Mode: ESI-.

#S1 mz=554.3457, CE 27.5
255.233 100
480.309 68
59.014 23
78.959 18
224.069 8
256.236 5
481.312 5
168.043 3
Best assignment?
Likely the lipid LPC 16:0 (C24H50NO7P, [M+CH3COO]-).
Fragment ions: 59.014 C2H3O2-; 78.959 O3P-; 224.069 C7H15NO5P-; 255.233 C16H31O2-; 480.309 C23H47NO7P- (C3H6O2 lost)

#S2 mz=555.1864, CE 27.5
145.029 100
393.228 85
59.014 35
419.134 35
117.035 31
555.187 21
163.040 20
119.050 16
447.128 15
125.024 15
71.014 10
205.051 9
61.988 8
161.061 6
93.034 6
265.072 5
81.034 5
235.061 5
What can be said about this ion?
Tentative composition C29H31O11-.
Fragment ions: 59.014 C2H3O2-; 71.014 C3H3O2-; 81.034 C5H5O-; 93.034 C6H5O-; 117.035 C8H5O-; 119.050 C8H7O-; 125.024 C6H5O3-; 145.029 C9H5O2-; 161.061 C10H9O2-; 163.040 C9H7O3-; 205.051 C11H9O4-; 235.061 C12H11O5-; 265.072 C13H13O6-; 419.134 C21H23O9- (C8H8O2 lost); 447.128 C22H23O10- (C7H8O lost); 555.187 C29H31O11- precursor

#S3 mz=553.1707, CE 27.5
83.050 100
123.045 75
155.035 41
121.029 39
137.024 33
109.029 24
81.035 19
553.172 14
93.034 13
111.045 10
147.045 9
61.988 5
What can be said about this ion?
Ranked ion formulas (unconfirmed): C29H29O11-, score 0.70. If right, neutral C29H30O11, [M-H]-. If C29H29O11-: peaks explained: 155.035 C7H7O4-, 147.045 C9H7O2-, 137.024 C7H5O3-, 123.045 C7H7O2-, 121.029 C7H5O2-, 111.045 C6H7O2-, 109.029 C6H5O2-, 93.034 C6H5O-, 83.050 C5H7O-, 81.035 C5H5O-.

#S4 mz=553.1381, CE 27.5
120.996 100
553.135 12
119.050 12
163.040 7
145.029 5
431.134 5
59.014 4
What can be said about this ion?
Ranked ion formulas (unconfirmed): C25H29O12S-, score 0.46.

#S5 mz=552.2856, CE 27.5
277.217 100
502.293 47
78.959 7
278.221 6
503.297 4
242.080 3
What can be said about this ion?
Tentatively the lipid LPC 18:3 (C26H48NO7P, [M+Cl]-).
Fragment ions: 277.217 C18H29O2-

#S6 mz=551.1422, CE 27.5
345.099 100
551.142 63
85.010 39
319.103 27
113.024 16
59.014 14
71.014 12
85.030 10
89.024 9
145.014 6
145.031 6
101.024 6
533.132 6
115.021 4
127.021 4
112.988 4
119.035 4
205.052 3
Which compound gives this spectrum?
Tentative composition C25H27O14-.
Fragment ions: 59.014 C2H3O2-; 71.014 C3H3O2-; 85.030 C4H5O2-; 89.024 C3H5O3-; 101.024 C4H5O3-; 113.024 C5H5O3-; 145.014 C5H5O5-; 319.103 C13H19O9-; 345.099 C18H17O7-; 533.132 C25H25O13- (H2O lost); 551.142 C25H27O14- precursor

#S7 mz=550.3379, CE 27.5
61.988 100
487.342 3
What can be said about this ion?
Tentative composition C30H48NO8-.

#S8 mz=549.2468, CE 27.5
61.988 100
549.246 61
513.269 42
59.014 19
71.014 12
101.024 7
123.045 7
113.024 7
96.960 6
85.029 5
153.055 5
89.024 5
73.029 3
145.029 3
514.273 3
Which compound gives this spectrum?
Small ions: 113.024 C5H5O3-, 101.024 C4H5O3-, 85.029 C4H5O2-, 71.014 C3H3O2-, 59.014 C2H3O2-.

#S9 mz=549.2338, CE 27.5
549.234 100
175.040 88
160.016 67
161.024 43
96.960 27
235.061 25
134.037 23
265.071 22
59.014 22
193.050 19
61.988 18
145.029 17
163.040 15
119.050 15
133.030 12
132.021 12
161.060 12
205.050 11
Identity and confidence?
Small ions: 59.014 C2H3O2-.

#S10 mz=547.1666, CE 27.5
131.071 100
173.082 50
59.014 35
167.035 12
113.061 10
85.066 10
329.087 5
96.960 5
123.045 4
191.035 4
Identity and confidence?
Tentative composition C23H31O15-.
Fragment ions: 59.014 C2H3O2-; 85.066 C5H9O-; 113.061 C6H9O2-; 123.045 C7H7O2-; 131.071 C6H11O3-; 167.035 C8H7O4-; 173.082 C8H13O4-; 191.035 C10H7O4-

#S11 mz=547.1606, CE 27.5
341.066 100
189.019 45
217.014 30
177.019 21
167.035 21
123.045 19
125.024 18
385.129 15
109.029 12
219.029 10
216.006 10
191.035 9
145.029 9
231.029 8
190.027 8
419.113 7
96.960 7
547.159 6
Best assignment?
Ion C30H27O10-, likely [M-H]- of C30H28O10; structure open.
Fragment ions: 109.029 C6H5O2-; 123.045 C7H7O2-; 125.024 C6H5O3-; 145.029 C9H5O2-; 167.035 C8H7O4-; 177.019 C9H5O4-; 191.035 C10H7O4-; 219.029 C11H7O5-; 231.029 C12H7O5-; 341.066 C18H13O7-; 385.129 C21H21O7- (C9H6O3 lost); 419.113 C24H19O7- (C6H8O3 lost); 547.159 C30H27O10- precursor

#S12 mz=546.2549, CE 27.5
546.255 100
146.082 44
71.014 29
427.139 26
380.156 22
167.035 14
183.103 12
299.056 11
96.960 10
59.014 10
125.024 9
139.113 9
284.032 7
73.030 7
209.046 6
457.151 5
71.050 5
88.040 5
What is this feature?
Ion C25H40NO12-, likely [M-H]- of C25H41NO12; structure open.
Fragment ions: 59.014 C2H3O2-; 71.014 C3H3O2-; 71.050 C4H7O-; 73.030 C3H5O2-; 88.040 C3H6NO2-; 125.024 C6H5O3-; 139.113 C9H15O-; 146.082 C6H12NO3-; 167.035 C8H7O4-; 183.103 C10H15O3-; 209.046 C10H9O5-; 284.032 C15H8O6-•; 299.056 C16H11O6-; 380.156 C15H26NO10- (C10H14O2 lost); 546.255 C25H40NO12- precursor

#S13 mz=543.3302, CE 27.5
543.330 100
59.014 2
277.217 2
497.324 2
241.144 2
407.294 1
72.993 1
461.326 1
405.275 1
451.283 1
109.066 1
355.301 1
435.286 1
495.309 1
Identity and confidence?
Neutral losses: CH2O2 to 497.324. Ranked ion formulas (unconfirmed): C27H47N2O9-, score 0.57; C28H51N2O4S2-, score 0.37. If C27H47N2O9-: assigned ions: 497.324 C26H45N2O7-, 495.309 C26H43N2O7-, 451.283 C24H39N2O6-, 435.286 C24H39N2O5-, 407.294 C23H39N2O4-, 405.275 C23H37N2O4-, 355.301 C25H39O-, 277.217 C18H29O2-, 241.144 C13H21O4-, 109.066 C7H9O-, 72.993 C2HO3-, 59.014 C2H3O2-.

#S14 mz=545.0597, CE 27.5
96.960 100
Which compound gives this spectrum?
Likely inorganic or metal-containing ion.

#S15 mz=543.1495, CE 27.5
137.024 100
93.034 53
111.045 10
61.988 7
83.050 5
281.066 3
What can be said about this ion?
Ion C27H27O12-, likely [M-H]- of C27H28O12; structure open.
Fragment ions: 83.050 C5H7O-; 93.034 C6H5O-; 111.045 C6H7O2-; 137.024 C7H5O3-

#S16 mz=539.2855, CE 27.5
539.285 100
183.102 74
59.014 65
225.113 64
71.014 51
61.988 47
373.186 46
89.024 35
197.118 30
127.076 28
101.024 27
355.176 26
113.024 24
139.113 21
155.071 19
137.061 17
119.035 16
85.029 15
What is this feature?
Tentative composition C28H43O10-.
Fragment ions: 59.014 C2H3O2-; 71.014 C3H3O2-; 85.029 C4H5O2-; 89.024 C3H5O3-; 101.024 C4H5O3-; 113.024 C5H5O3-; 119.035 C4H7O4-; 127.076 C7H11O2-; 137.061 C8H9O2-; 139.113 C9H15O-; 155.071 C8H11O3-; 183.102 C10H15O3-; 197.118 C11H17O3-; 225.113 C12H17O4-; 355.176 C18H27O7- (C10H16O3 lost); 373.186 C18H29O8- (C10H14O2 lost); 539.285 C28H43O10- precursor

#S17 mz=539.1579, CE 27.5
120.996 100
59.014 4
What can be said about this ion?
Ranked ion formulas (unconfirmed): C25H31O11S-, score 0.15.

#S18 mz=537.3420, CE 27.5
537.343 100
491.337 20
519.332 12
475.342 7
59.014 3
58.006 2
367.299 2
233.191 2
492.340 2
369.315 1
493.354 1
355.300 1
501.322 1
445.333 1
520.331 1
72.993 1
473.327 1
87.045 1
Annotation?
Tentative composition C30H49O8-.
Fragment ions: 59.014 C2H3O2-; 72.993 C2HO3-; 233.191 C16H25O-; 355.300 C25H39O- (C5H10O7 lost); 445.333 C28H45O4- (C2H4O4 lost); 473.327 C29H45O5- (CH2O2 + H2O lost); 475.342 C29H47O5- (CH2O3 lost); 491.337 C29H47O6- (CH2O2 lost); 493.354 C29H49O6- (CO2 lost); 501.322 C30H45O6- (2 H2O lost); 519.332 C30H47O7- (H2O lost); 537.343 C30H49O8- precursor

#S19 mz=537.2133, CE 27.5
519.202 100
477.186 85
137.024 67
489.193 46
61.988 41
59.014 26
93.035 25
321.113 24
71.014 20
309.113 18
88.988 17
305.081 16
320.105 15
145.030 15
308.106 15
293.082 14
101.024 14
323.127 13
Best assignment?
Small ions: 101.024 C4H5O3-, 71.014 C3H3O2-, 59.014 C2H3O2-. Ranked ion formulas (unconfirmed): C29H28F3N4O3-, score 0.25.

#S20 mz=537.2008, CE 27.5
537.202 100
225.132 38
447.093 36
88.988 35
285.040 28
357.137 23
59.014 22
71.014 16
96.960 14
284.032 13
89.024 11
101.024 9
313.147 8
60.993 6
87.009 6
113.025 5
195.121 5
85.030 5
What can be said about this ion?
Neutral losses: C6H12O6 to 357.137. Small ions: 113.025 C5H5O3-, 101.024 C4H5O3-, 89.024 C3H5O3-, 87.009 C3H3O3-, 85.030 C4H5O2-, 71.014 C3H3O2-, 59.014 C2H3O2-. Often a marker: 89.024 (lactate); isomers are possible.

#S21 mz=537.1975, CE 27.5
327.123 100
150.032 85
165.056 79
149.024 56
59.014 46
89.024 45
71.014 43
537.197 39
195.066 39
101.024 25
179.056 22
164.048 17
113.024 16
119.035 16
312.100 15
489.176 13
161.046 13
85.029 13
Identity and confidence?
[M-H]- of C26H34O12; a weak lead is COc1cc(C(O)C(COC2OC(CO)C(O)C(O)C2O)Oc2ccc(C=CCO)cc2OC)ccc1O or something close to it.
Fragment ions: 59.014 C2H3O2-; 71.014 C3H3O2-; 85.029 C4H5O2-; 89.024 C3H5O3-; 101.024 C4H5O3-; 113.024 C5H5O3-; 119.035 C4H7O4-; 149.024 C8H5O3-; 150.032 C8H6O3-•; 161.046 C6H9O5-; 164.048 C9H8O3-•; 165.056 C9H9O3-; 179.056 C6H11O6-; 195.066 C10H11O4-; 312.100 C18H16O5-•; 327.123 C19H19O5-; 489.176 C25H29O10- (CH4O2 lost); 537.197 C26H33O12- precursor

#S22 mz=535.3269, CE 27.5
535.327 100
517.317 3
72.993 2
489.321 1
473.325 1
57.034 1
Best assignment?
Neutral losses: H2O to 517.317, CH2O2 to 489.321. Small ions: 72.993 C2HO3-, 57.034 C3H5O-.

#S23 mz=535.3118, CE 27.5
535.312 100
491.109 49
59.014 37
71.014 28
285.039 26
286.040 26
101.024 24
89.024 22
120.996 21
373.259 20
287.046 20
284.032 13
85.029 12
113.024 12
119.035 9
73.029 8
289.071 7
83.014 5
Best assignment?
Ion C26H47O11-, likely [M-H]- of C26H48O11; structure open.
Fragment ions: 59.014 C2H3O2-; 71.014 C3H3O2-; 73.029 C3H5O2-; 83.014 C4H3O2-; 85.029 C4H5O2-; 89.024 C3H5O3-; 101.024 C4H5O3-; 113.024 C5H5O3-; 119.035 C4H7O4-; 289.071 C15H13O6-; 373.259 C20H37O6- (C6H10O5 lost); 535.312 C26H47O11- precursor

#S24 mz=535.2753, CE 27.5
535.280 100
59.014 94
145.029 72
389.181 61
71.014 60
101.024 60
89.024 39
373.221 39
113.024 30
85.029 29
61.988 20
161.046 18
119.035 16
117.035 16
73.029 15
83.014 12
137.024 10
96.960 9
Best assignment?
Small ions: 113.024 C5H5O3-, 101.024 C4H5O3-, 89.024 C3H5O3-, 85.029 C4H5O2-, 83.014 C4H3O2-, 73.029 C3H5O2-, 71.014 C3H3O2-, 59.014 C2H3O2-. Often a marker: 113.024 (hexuronic acid or hexose fragment), 89.024 (lactate); isomers are possible.

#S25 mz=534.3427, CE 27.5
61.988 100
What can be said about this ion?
Tentative composition C30H48NO7-.

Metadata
Species named by the depositors: Salix chienii
Mass spectrometer: Q Exactive
Title: Reference metabolome of Salix chienii, several tissues, redundant spectra removed
